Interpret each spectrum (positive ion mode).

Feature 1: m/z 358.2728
pk 86.097 756 "C5H12N+"
pk 116.072 490 "C5H10NO2+"
pk 126.094 42 "C7H12NO+"
pk 132.105 43 "C6H14NO2+"
pk 199.184 666 "C11H23N2O+"
pk 200.144 51
pk 200.185 66
pk 201.111 39
pk 201.130 42
pk 213.163 65
pk 221.115 31
pk 227.177 1000 "C12H23N2O2+"
pk 228.139 32
pk 228.182 168
pk 229.104 35
pk 241.155 109 "C12H21N2O3+"
pk 244.100 28
pk 245.189 295 "C12H25N2O3+"
pk 246.193 72
pk 278.213 32
pk 324.116 31
pk 325.191 35
pk 339.177 30
pk 343.229 43
pk 356.172 44
pk 356.214 80
pk 356.267 44
pk 358.275 461 "C18H36N3O4+ precursor"
Call: Tentatively Leu-Leu-Ile, CCC(C)C(NC(=O)C(CC(C)C)NC(=O)C(N)CC(C)C)C(=O)O or a related isomer (C18H35N3O4, [M+H]+). (p = 0.51). Retention time: 3.2 min.

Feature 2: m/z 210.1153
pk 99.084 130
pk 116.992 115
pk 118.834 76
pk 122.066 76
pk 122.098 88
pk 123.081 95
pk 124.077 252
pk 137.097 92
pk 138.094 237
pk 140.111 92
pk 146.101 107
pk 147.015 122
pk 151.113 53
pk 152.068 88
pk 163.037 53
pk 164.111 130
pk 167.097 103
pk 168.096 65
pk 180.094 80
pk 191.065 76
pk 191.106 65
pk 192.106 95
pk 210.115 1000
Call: Tentative composition C11H16NO3+. A better scan would help confirm this. Retention time: 3.2 min.

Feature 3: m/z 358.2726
pk 86.097 460 "C5H12N+"
pk 116.071 289 "C5H10NO2+"
pk 117.071 31
pk 120.082 16
pk 126.094 20
pk 132.103 47 "C6H14NO2+"
pk 199.145 16
pk 199.183 492 "C11H23N2O+"
pk 200.135 18
pk 200.187 46
pk 201.110 28
pk 213.161 19
pk 216.126 21
pk 226.129 16
pk 227.138 45
pk 227.178 1000 "C12H23N2O2+"
pk 228.181 92
pk 241.153 45
pk 241.194 23
pk 242.155 18
pk 243.118 24
pk 245.189 156 "C12H25N2O3+"
pk 340.259 28
pk 356.163 19
pk 356.213 39
pk 356.251 21
pk 356.662 20
pk 358.273 354 "C18H36N3O4+ precursor"
Call: Likely formula C18H35N3O4 ([M+H]+, ion C18H36N3O4+). (p = 0.97). Retention time: 3.2 min.
Chance of each structure for C18H35N3O4 [M+H]+: Leu-leu-leu, CC(C)CC(N)C(=O)NC(CC(C)C)C(=O)NC(CC(C)C)C(=O)O (14%); Ile-Ile-Ile, CCC(C)C(N)C(=O)NC(C(=O)NC(C(=O)O)C(C)CC)C(C)CC (4%); Ile-Leu-Leu, CCC(C)C(N)C(=O)NC(CC(C)C)C(=O)NC(CC(C)C)C(=O)O (3%); Leu-Ile-Leu, CCC(C)C(NC(=O)C(N)CC(C)C)C(=O)NC(CC(C)C)C(=O)O (3%); something else (76%)

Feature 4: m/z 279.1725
pk 86.096 1000 "C5H12N+"
pk 102.048 112
pk 116.067 166
pk 132.089 97
pk 139.075 144 "C8H11O2+"
pk 141.059 106
pk 152.055 94
pk 157.111 106
pk 180.095 84
pk 193.139 100
pk 199.086 141 "C12H11N2O+"
pk 206.139 94
pk 208.073 84
pk 208.818 156
pk 219.107 128
pk 227.905 97
pk 230.110 106
pk 241.110 100
pk 243.107 109
pk 245.153 112
pk 250.131 169
pk 255.164 203
pk 257.080 128
pk 260.164 131
pk 267.211 119
pk 268.137 91
pk 271.173 94
pk 279.173 681 "C15H23N2O3+ precursor"
Call: Likely formula C15H22N2O3 ([M+H]+, ion C15H23N2O3+). A better scan would help confirm this. (p = 0.75). Retention time: 3.2 min.

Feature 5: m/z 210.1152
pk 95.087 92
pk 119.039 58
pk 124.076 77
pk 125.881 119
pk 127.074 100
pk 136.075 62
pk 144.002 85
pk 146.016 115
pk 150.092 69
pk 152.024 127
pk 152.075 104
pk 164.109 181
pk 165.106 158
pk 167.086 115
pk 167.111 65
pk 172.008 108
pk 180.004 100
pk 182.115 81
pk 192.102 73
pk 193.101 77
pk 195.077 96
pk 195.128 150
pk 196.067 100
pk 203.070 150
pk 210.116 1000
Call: Ion formula C11H16NO3+; adduct and structure open. A better scan would help confirm this. Retention time: 3.2 min.

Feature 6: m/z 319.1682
pk 86.094 79
pk 116.072 109 "C5H10NO2+"
pk 124.077 178 "C7H10NO+"
pk 164.073 75 "C9H10NO2+"
pk 180.105 506 "C10H14NO2+"
pk 188.074 71 "C11H10NO2+"
pk 200.097 63
pk 205.096 88
pk 211.103 63
pk 231.114 93 "C13H15N2O2+"
pk 241.134 82 "C15H17N2O+"
pk 243.117 222 "C14H15N2O2+"
pk 244.122 77
pk 246.140 194
pk 247.149 102 "C14H19N2O2+"
pk 256.137 109 "C16H18NO2+"
pk 257.131 155 "C15H17N2O2+"
pk 257.169 466 "C16H21N2O+"
pk 258.114 79 "C15H16NO3+"
pk 273.164 69 "C16H21N2O2+"
pk 285.125 660 "C16H17N2O3+"
pk 286.129 92
pk 301.159 389 "C17H21N2O3+"
pk 303.134 238 "C16H19N2O4+"
pk 303.173 292
pk 304.121 208
pk 304.168 73
pk 319.167 1000 "C17H23N2O4+ precursor"
Call: Tentative composition C17H23N2O4+. A better scan would help confirm this. (p = 0.65). Retention time: 3.2 min.

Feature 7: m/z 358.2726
pk 86.097 648 "C5H12N+"
pk 87.101 39
pk 110.070 36
pk 116.072 417 "C5H10NO2+"
pk 120.083 40 "C8H10N+"
pk 132.105 50
pk 199.150 63 "C15H19+"
pk 199.182 526 "C11H23N2O+"
pk 200.186 139
pk 201.106 42
pk 213.162 71 "C11H21N2O2+"
pk 214.137 32
pk 227.177 1000 "C12H23N2O2+"
pk 228.181 89
pk 229.102 63
pk 241.156 88 "C12H21N2O3+"
pk 245.188 174 "C12H25N2O3+"
pk 246.190 32
pk 250.155 31
pk 256.159 33
pk 339.170 33
pk 340.172 68
pk 340.213 32
pk 342.208 39
pk 343.237 31
pk 356.167 35
pk 356.216 71
pk 358.271 427 "C18H36N3O4+ precursor"
Call: Likely formula C18H35N3O4 ([M+H]+, ion C18H36N3O4+). (p = 0.96). Retention time: 3.2 min.
Chance of each structure for C18H35N3O4 [M+H]+: Leu-leu-leu, CC(C)CC(N)C(=O)NC(CC(C)C)C(=O)NC(CC(C)C)C(=O)O (14%); Ile-Ile-Ile, CCC(C)C(N)C(=O)NC(C(=O)NC(C(=O)O)C(C)CC)C(C)CC (4%); Ile-Leu-Leu, CCC(C)C(N)C(=O)NC(CC(C)C)C(=O)NC(CC(C)C)C(=O)O (3%); Leu-Ile-Leu, CCC(C)C(NC(=O)C(N)CC(C)C)C(=O)NC(CC(C)C)C(=O)O (3%); something else (76%)

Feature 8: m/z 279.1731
pk 85.066 88 "C5H9O+"
pk 86.097 1000 "C5H12N+"
pk 88.023 97
pk 120.083 201 "C8H10N+"
pk 128.050 88 "C9H6N+"
pk 128.109 91 "C7H14NO+"
pk 132.098 153
pk 133.104 114 "C10H13+"
pk 137.060 91 "C8H9O2+"
pk 139.054 110 "C11H7+"
pk 144.057 97
pk 147.116 140 "C6H15N2O2+"
pk 152.135 81
pk 160.036 84
pk 162.079 123
pk 166.089 172 "C9H12NO2+"
pk 207.142 107
pk 208.102 88
pk 216.099 91
pk 233.186 211
pk 246.096 104
pk 247.151 156
pk 249.110 84
pk 264.124 97
pk 264.160 94
pk 270.116 110
pk 277.151 97
pk 279.171 990 "C15H23N2O3+ precursor"
Call: Tentatively H-Ile-Phe, CCC(C)C(N)C(=O)NC(Cc1ccccc1)C(=O)O or a related isomer (C15H22N2O3, [M+H]+). A better scan would help confirm this. (p = 0.52). Retention time: 3.2 min.
Chance of each structure for C15H22N2O3 [M+H]+: H-Leu-Phe-OH, CC(C)CC(N)C(=O)NC(Cc1ccccc1)C(=O)O (16%); H-Ile-Phe, CCC(C)C(N)C(=O)NC(Cc1ccccc1)C(=O)O (10%); something else (74%)

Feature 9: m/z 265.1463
pk 94.064 25
pk 103.052 24
pk 110.069 24
pk 131.061 25
pk 135.122 29
pk 149.060 37
pk 149.101 25
pk 157.022 24
pk 162.073 22
pk 163.051 26
pk 163.079 152 "C10H11O2+"
pk 164.088 40
pk 177.096 101
pk 178.100 154
pk 181.139 27
pk 186.120 23
pk 191.111 24
pk 192.110 34
pk 196.089 26
pk 201.113 39
pk 210.108 27
pk 217.061 24
pk 218.133 25
pk 219.140 1000 "C14H19O2+"
pk 220.141 185
pk 221.119 29
pk 245.067 24
pk 254.108 27
Call: Tentative composition C15H21O4+. A better scan would help confirm this. (p = 0.87). Retention time: 3.2 min.

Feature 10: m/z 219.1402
pk 84.081 19
pk 93.044 20
pk 115.056 25 "C9H7+"
pk 121.107 28
pk 122.068 16
pk 131.086 17 "C10H11+"
pk 135.083 23 "C9H11O+"
pk 137.065 23
pk 144.064 32
pk 147.049 39
pk 149.062 26 "C9H9O2+"
pk 149.098 104 "C10H13O+"
pk 164.085 167
pk 173.082 20
pk 174.099 17
pk 176.089 23
pk 177.093 297 "C11H13O2+"
pk 178.099 69
pk 179.011 22
pk 188.084 32
pk 189.127 17 "C13H17O+"
pk 190.143 23
pk 191.108 17 "C12H15O2+"
pk 194.115 17
pk 199.070 24
pk 201.135 24
pk 205.141 30
pk 219.139 1000 "C14H19O2+ precursor"
Call: Tentative composition C14H19O2+. A better scan would help confirm this. (p = 0.76). Retention time: 3.3 min.

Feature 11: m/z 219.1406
pk 92.017 33
pk 107.085 32 "C8H11+"
pk 119.049 23 "C8H7O+"
pk 120.086 22
pk 131.087 21 "C10H11+"
pk 135.081 23 "C9H11O+"
pk 137.064 37
pk 141.070 26 "C11H9+"
pk 149.097 74 "C10H13O+"
pk 159.088 29
pk 162.097 21
pk 163.076 73 "C10H11O2+"
pk 164.058 20
pk 164.085 44
pk 173.063 25
pk 176.152 29
pk 177.094 259 "C11H13O2+"
pk 185.012 22
pk 185.096 24 "C13H13O+"
pk 186.140 39
pk 196.065 41
pk 201.136 22
pk 206.066 30
pk 208.134 37
pk 209.054 21
pk 210.077 59
pk 212.129 23
pk 219.140 1000 "C14H19O2+ precursor"
Call: Tentative composition C14H19O2+. A better scan would help confirm this. (p = 0.87). Retention time: 3.3 min.
Chance of each structure for C14H18O2 [M+H]+: 2,2,7,7-tetramethyl-3,6-dihydrofuro[3,2-g][1]benzofuran, CC1(C)Cc2ccc3c(c2O1)OC(C)(C)C3 (10%); 3,8-dimethyl-2,3,4,7,8,9-hexahydropyrano[2,3-g]chromene, CC1COc2cc3c(cc2C1)OCC(C)C3 (4%); 2,2-dimethyl-7-(2-methylprop-2-enoxy)-3H-1-benzofuran, C=C(C)COc1cccc2c1OC(C)(C)C2 (3%); something else (83%)

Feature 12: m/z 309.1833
pk 83.086 335 "C6H11+"
pk 107.048 86
pk 124.077 130 "C7H10NO+"
pk 126.093 1000 "C7H12NO+"
pk 127.097 87
pk 138.095 90
pk 144.088 61
pk 147.115 75 "C6H15N2O2+"
pk 162.119 48
pk 164.068 64
pk 166.089 364 "C9H12NO2+"
pk 167.089 84 "C13H11+"
pk 183.120 96 "C14H15+"
pk 184.095 270
pk 187.121 87
pk 194.116 75
pk 195.113 97 "C10H15N2O2+"
pk 196.140 72
pk 198.159 57
pk 210.103 58
pk 227.156 107 "C15H19N2+"
pk 241.066 58
pk 262.154 51
pk 279.111 49
pk 291.171 699 "C16H23N2O3+"
pk 292.174 175
pk 301.133 67
pk 309.181 261 "C16H25N2O4+ precursor"
Call: Tentative composition C16H25N2O4+. A better scan would help confirm this. (p = 0.64). Retention time: 3.3 min.

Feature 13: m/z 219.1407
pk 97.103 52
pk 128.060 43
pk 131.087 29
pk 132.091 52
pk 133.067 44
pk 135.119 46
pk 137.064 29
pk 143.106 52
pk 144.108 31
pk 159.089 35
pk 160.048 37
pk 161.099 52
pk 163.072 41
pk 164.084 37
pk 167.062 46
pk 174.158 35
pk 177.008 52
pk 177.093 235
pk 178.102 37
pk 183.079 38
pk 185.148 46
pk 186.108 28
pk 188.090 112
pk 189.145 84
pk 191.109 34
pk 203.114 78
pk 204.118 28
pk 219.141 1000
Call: Ion formula C14H19O2+; adduct and structure open. A better scan would help confirm this. Retention time: 3.3 min.

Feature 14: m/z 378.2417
pk 86.096 132 "C5H12N+"
pk 120.082 1000 "C8H10N+"
pk 121.064 92
pk 121.088 179
pk 124.077 184 "C7H10NO+"
pk 126.092 95 "C7H12NO+"
pk 159.121 86
pk 180.104 590 "C10H14NO2+"
pk 181.109 104
pk 184.099 161 "C9H14NO3+"
pk 185.104 102
pk 195.082 83 "C14H11O+"
pk 202.126 127 "C13H16NO+"
pk 209.128 120 "C11H17N2O2+"
pk 212.092 161 "C10H14NO4+"
pk 219.152 423 "C13H19N2O+"
pk 220.159 78
pk 229.155 124 "C11H21N2O3+"
pk 247.145 653 "C14H19N2O2+"
pk 248.157 91
pk 279.183 82
pk 303.173 665 "C17H23N2O3+"
pk 359.132 81
pk 359.159 110
pk 376.138 110
pk 376.191 190
pk 376.223 312
pk 378.242 277 "C20H32N3O4+ precursor"
Call: Likely formula C20H31N3O4 ([M+H]+, ion C20H32N3O4+). A better scan would help confirm this. (p = 0.74). Retention time: 3.3 min.
Chance of each structure for C20H31N3O4 [M+H]+: Phe-Val-Leu, CC(C)CC(NC(=O)C(NC(=O)C(N)Cc1ccccc1)C(C)C)C(=O)O (17%); Phe-Val-Ile, CCC(C)C(NC(=O)C(NC(=O)C(N)Cc1ccccc1)C(C)C)C(=O)O (4%); something else (79%)

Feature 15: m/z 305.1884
pk 116.069 11
pk 118.087 13
pk 120.082 52 "C8H10N+"
pk 124.077 25
pk 126.092 46 "C7H12NO+"
pk 132.104 25
pk 134.101 27
pk 136.078 21
pk 138.094 36
pk 157.104 11
pk 180.069 21
pk 180.104 1000 "C10H14NO2+"
pk 181.106 108
pk 182.105 18
pk 231.133 19
pk 244.127 25
pk 257.128 28
pk 258.144 12
pk 261.156 21
pk 269.184 14
pk 270.194 12
pk 280.140 12
pk 285.123 18
pk 288.136 15
pk 303.122 21
pk 303.140 20
pk 303.174 73
pk 305.186 66 "C17H25N2O3+ precursor"
Call: Tentative composition C17H25N2O3+. A better scan would help confirm this. (p = 0.52). Retention time: 3.3 min.

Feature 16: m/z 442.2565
pk 86.097 190 "C5H12N+"
pk 116.071 400 "C5H10NO2+"
pk 117.075 47
pk 136.076 43 "C8H10NO+"
pk 180.107 32
pk 183.149 29
pk 185.167 43 "C10H21N2O+"
pk 200.130 250 "C10H18NO3+"
pk 201.136 29
pk 211.146 103 "C11H19N2O2+"
pk 213.161 41 "C11H21N2O2+"
pk 215.141 541 "C10H19N2O3+"
pk 216.146 65
pk 228.125 552 "C11H18NO4+"
pk 229.129 74
pk 229.156 66 "C11H21N2O3+"
pk 231.174 28
pk 245.187 30
pk 303.172 68
pk 311.143 31
pk 324.230 41 "C17H30N3O3+"
pk 325.231 54
pk 326.215 31
pk 327.193 1000 "C16H27N2O5+"
pk 328.198 123
pk 439.293 58
pk 440.290 103
pk 442.253 157 "C21H36N3O7+ precursor"
Call: Tentatively COC(=O)CCC(=O)NC(CC(C)C)C(=O)NC(C(=O)N1CCCC1C(=O)O)C(C)C or a related isomer (C21H35N3O7, [M+H]+). (p = 0.52). Retention time: 3.4 min.
Chance of each structure for C21H35N3O7 [M+H]+: COC(=O)CCC(=O)NC(CC(C)C)C(=O)NC(C(=O)N1CCCC1C(=O)O)C(C)C (11%); CC(C)CC(NC(=O)CCCC(=O)O)C(=O)NC(C(=O)N1CCCC1C(=O)O)C(C)C (in silico) (3%); something else (86%)

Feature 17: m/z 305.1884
pk 84.081 29
pk 108.082 30
pk 120.081 29
pk 121.091 43
pk 124.077 69 "C7H10NO+"
pk 134.102 29
pk 136.078 42 "C8H10NO+"
pk 138.093 47 "C8H12NO+"
pk 150.055 29
pk 166.086 126 "C9H12NO2+"
pk 180.104 1000 "C10H14NO2+"
pk 181.108 175
pk 189.106 32
pk 206.109 32
pk 223.110 53 "C11H15N2O3+"
pk 227.184 28
pk 229.139 34
pk 244.134 53 "C15H18NO2+"
pk 245.165 72 "C15H21N2O+"
pk 250.154 27
pk 257.134 40
pk 261.161 42 "C15H21N2O2+"
pk 280.165 27
pk 285.119 28
pk 286.111 39
pk 303.134 61
pk 303.174 68
pk 305.185 323 "C17H25N2O3+ precursor"
Call: Tentative composition C17H25N2O3+. A better scan would help confirm this. (p = 0.64). Retention time: 3.4 min.

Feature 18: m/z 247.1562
pk 81.070 114 "C6H9+"
pk 86.096 42
pk 105.072 40 "C8H9+"
pk 123.114 53
pk 147.119 221 "C11H15+"
pk 148.108 48
pk 152.019 51
pk 152.071 42
pk 165.129 72 "C11H17O+"
pk 175.117 159
pk 183.141 73 "C11H19O2+"
pk 188.041 53
pk 193.127 216
pk 201.131 44
pk 205.085 53
pk 211.134 204 "C12H19O3+"
pk 212.140 75
pk 214.105 68
pk 214.134 56
pk 219.142 72
pk 222.183 45
pk 227.104 81
pk 229.066 51
pk 229.148 1000 "C12H21O4+"
pk 230.143 118
pk 231.117 50
pk 232.117 81
pk 234.076 51
Call: Tentative composition C12H23O5+. Another ion of the same compound would help confirm this. (p = 0.56). Retention time: 3.4 min.

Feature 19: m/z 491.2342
pk 86.097 69 "C5H12N+"
pk 104.054 193 "C4H10NS+"
pk 110.073 75 "C5H8N3+"
pk 116.075 151
pk 120.081 267 "C8H10N+"
pk 135.118 65 "C10H15+"
pk 145.061 169 "C5H9N2O3+"
pk 180.105 78
pk 197.133 51 "C15H17+"
pk 201.106 198
pk 206.083 68 "C11H12NO3+"
pk 217.138 154
pk 229.104 315
pk 229.157 57 "C11H21N2O3+"
pk 243.131 51 "C10H19N4OS+"
pk 245.131 125 "C14H17N2O2+"
pk 263.141 224
pk 279.174 52
pk 303.176 64
pk 357.230 84
pk 360.193 98 "C19H26N3O4+"
pk 376.176 458
pk 377.175 86
pk 379.246 54 "C21H35N2O2S+"
pk 488.306 55
pk 489.241 56
pk 489.292 89
pk 491.233 1000 "C24H35N4O5S+ precursor"
Call: Tentative composition C24H35N4O5S+. (p = 0.58). Retention time: 3.4 min.
Chance of each structure for C24H34N4O5S [M+H]+: CSCCC(N)C(=O)N1CCCC1C(=O)NC(Cc1ccccc1)C(=O)N1CCCC1C(=O)O (in silico) (11%); something else (89%)

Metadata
Sample origin: Mus musculus
MS platform: maXis
Study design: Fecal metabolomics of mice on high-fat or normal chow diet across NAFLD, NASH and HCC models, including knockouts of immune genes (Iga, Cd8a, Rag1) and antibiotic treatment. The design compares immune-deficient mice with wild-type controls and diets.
Run details: treatment: high-fat diet; genotype: Cd8a knockout; antibiotics: none; health: NASH, HCC, CD8KO; strain: C57Bl/6; material: feces; method: reverse phase C18, ESI positive, maXis Impact HD; extract: ethanol-water (9:1); time: 11 months
Study: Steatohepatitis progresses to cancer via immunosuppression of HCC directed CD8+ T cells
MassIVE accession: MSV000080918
